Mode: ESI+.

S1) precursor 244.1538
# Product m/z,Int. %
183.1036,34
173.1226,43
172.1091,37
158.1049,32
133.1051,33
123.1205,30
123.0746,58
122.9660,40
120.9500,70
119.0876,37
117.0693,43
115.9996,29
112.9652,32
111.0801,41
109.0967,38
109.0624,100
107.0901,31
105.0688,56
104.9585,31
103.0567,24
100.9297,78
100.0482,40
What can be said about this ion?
Ion formula probably C12H22NO4+. Much of the strong signal is not assigned to this ion. Retention time: 1309 s.

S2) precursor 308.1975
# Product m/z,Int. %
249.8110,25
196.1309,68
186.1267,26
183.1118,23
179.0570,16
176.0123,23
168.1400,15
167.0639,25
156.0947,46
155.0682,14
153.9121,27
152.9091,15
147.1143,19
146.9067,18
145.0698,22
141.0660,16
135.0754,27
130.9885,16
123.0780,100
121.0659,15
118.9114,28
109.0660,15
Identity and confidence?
Small ions: 121.0659 C8H9O+, 109.0660 C7H9O+. No confident formula. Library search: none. Retention time: 1310 s.

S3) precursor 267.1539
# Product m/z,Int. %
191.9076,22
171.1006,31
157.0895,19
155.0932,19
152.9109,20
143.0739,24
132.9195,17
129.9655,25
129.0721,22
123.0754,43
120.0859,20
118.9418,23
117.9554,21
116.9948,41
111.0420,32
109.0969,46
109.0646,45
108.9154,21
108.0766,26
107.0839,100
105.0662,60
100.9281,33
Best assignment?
No confident formula. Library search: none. Retention time: 1311 s.

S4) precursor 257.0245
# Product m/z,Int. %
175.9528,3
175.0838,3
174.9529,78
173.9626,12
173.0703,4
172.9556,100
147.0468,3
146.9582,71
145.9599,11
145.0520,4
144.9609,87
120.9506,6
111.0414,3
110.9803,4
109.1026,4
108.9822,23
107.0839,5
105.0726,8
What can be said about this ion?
Reads as inorganic or metal-containing ion. Retention time: 1316 s.

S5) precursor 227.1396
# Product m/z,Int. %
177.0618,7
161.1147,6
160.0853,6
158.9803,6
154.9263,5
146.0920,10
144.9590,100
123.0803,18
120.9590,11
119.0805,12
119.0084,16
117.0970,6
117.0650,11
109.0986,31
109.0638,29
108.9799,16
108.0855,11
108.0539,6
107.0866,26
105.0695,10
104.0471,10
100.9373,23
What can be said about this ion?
Ion formula probably C11H19N2O3+. This ion alone may not settle the call. Much of the strong signal is not assigned to this ion. Retention time: 1324 s.

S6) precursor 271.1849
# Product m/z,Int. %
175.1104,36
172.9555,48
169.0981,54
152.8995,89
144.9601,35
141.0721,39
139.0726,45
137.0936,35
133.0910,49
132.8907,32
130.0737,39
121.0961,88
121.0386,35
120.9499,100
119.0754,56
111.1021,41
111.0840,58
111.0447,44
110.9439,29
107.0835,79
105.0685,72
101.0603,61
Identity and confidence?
Small ions: 121.0961 C4H13N2O2+. No confident formula. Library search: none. Retention time: 1327 s.

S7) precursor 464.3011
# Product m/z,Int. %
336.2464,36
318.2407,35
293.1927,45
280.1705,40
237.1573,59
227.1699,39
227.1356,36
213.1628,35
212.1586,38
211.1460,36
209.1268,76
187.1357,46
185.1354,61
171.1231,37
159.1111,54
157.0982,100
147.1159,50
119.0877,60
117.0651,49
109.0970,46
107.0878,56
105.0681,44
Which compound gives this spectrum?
The ion is C26H42NO6+. This scan alone may not settle the call. Much of the strong signal is not assigned to this ion. Retention time: 1333 s.

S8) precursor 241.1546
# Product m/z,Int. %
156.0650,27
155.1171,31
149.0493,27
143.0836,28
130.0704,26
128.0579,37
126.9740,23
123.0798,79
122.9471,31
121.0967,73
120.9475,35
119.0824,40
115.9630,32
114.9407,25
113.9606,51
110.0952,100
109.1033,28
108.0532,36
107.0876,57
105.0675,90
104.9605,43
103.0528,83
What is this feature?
Ion formula probably C12H21N2O3+. Much of the strong signal is not assigned to this ion. Retention time: 1334 s.

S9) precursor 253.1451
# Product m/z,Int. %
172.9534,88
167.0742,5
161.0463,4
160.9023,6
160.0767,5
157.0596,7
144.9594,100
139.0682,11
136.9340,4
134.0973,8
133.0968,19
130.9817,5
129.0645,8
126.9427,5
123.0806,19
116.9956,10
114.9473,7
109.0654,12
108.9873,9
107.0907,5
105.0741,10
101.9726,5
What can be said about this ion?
Small ions: 109.0654 C7H9O+. No confident formula. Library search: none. Retention time: 1336 s.

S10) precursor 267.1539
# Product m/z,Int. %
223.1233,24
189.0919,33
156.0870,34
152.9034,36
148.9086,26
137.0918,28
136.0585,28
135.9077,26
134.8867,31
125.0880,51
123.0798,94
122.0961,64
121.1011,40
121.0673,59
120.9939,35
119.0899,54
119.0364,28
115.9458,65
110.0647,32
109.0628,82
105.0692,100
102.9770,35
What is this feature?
Small ions: 122.0961 C8H12N+, 121.1011 C9H13+. No confident formula. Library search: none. Retention time: 1337 s.

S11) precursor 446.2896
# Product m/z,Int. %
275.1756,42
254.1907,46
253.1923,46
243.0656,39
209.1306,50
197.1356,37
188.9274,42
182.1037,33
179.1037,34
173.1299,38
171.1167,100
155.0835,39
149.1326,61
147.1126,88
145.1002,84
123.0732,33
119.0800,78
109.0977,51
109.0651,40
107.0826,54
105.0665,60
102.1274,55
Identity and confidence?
The ion is C26H40NO5+. This scan alone may not settle the call. Retention time: 1338 s.

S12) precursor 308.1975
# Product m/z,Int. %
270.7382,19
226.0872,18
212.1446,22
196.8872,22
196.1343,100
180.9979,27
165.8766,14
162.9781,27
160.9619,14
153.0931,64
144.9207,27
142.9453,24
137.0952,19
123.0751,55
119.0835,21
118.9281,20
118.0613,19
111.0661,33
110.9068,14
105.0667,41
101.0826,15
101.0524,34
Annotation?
Ion formula probably C16H26N3O3+. Much of the strong signal is not assigned to this ion. Retention time: 1340 s.

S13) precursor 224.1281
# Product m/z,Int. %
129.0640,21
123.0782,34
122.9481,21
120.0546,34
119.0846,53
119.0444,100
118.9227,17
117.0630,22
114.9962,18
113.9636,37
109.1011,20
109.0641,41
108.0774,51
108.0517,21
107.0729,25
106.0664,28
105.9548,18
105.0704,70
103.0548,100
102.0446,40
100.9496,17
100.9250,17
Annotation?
Ion formula probably C12H18NO3+. Much of the strong signal is not assigned to this ion. Retention time: 1342 s.

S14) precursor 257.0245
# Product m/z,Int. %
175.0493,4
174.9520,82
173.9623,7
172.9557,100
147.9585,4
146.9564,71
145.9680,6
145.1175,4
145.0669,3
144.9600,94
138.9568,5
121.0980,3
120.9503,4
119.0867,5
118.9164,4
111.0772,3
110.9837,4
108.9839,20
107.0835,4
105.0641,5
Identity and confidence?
Reads as inorganic or metal-containing ion. Retention time: 1344 s.

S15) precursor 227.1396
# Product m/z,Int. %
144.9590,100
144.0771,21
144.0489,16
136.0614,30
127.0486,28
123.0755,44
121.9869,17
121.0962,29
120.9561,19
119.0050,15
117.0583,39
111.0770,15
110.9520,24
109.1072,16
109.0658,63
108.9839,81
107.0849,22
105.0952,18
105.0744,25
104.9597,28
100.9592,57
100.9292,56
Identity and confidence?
Small ions: 121.0962 C4H13N2O2+, 109.0658 C7H9O+. No confident formula. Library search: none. Retention time: 1345 s.

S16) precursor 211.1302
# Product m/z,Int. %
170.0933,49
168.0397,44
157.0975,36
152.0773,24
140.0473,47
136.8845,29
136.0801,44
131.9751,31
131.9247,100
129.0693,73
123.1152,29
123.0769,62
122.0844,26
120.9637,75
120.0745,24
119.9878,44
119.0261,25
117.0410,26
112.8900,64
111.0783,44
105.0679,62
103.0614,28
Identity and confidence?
Mass differences fit 3 H2O to 157.0975. No confident formula. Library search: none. Retention time: 1346 s.

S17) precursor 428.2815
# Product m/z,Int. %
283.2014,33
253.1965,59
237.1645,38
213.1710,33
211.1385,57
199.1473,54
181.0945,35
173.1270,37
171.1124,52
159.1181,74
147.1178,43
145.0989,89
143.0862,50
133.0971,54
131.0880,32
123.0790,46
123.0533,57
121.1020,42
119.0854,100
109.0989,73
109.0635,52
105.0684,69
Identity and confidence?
Ion formula probably C26H38NO4+. This ion alone may not settle the call. Much of the strong signal is not assigned to this ion. Retention time: 1347 s.

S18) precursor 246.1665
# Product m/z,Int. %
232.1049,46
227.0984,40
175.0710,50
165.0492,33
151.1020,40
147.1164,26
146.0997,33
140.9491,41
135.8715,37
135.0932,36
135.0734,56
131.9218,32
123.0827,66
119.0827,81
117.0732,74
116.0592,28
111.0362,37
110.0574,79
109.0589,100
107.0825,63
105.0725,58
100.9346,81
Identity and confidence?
No confident formula. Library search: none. Retention time: 1352 s.

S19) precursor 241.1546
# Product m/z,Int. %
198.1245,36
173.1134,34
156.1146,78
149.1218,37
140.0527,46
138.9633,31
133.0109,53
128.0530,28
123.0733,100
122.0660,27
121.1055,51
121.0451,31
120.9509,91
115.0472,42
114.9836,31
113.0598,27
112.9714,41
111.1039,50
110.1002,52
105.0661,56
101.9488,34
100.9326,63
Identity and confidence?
Ion formula probably C12H21N2O3+. Much of the strong signal is not assigned to this ion. Retention time: 1361 s.

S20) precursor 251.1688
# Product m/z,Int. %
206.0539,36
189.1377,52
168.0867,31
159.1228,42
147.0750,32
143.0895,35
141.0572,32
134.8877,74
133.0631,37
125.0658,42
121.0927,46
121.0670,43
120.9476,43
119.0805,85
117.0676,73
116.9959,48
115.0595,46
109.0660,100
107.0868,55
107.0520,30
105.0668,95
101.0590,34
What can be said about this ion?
Small ions: 119.0805 C4H11N2O2+. No confident formula. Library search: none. Retention time: 1363 s.

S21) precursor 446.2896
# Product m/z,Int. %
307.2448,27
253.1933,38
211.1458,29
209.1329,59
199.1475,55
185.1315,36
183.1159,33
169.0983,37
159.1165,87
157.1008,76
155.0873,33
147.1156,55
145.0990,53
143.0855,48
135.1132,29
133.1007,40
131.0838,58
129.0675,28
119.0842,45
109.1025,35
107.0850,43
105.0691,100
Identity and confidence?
Ion formula probably C26H40NO5+. Retention time: 1369 s.
Assigned peaks: 105.0691 = C8H9+; 107.0850 = C8H11+; 133.1007 = C10H13+; 143.0855 = C11H11+; 147.1156 = C11H15+; 157.1008 = C12H13+; 159.1165 = C12H15+; 183.1159 = C14H15+; 185.1315 = C14H17+; 199.1475 = C15H19+; 209.1329 = C16H17+; 253.1933 = C19H25+

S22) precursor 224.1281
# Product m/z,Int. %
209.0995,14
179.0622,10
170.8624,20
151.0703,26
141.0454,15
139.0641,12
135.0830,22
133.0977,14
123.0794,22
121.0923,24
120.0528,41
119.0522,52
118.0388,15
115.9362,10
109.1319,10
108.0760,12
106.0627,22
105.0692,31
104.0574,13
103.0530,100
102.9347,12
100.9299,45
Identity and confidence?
The ion is C12H18NO3+. Much of the strong signal is not assigned to this ion. Retention time: 1370 s.

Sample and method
Listed for the study as a whole: rat, mouse
Acquired on: 6530 QTOF/MS
Preparation in this study: Plasma samples from orally dosed animals analysed by LC-MS/MS on an Agilent 6530 QTOF.
Material: plasma
Time: 4 h
Data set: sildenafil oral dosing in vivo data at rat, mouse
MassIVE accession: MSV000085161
